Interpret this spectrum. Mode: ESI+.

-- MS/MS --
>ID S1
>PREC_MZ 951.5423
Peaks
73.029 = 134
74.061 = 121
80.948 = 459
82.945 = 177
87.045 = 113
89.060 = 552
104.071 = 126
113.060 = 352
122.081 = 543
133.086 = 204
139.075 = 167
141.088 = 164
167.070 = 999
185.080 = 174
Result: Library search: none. No confident formula. Small ions: 122.081 C4H12NO3+, 104.071 C4H10NO2+, 89.060 C4H9O2+, 87.045 C4H7O2+, 74.061 C3H8NO+, 73.029 C3H5O2+. Elutes at 508 s.

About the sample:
Source: Theonella swinhoei
Acquired on: Q Exactive
Run details: strain: yellow chemotype
Study: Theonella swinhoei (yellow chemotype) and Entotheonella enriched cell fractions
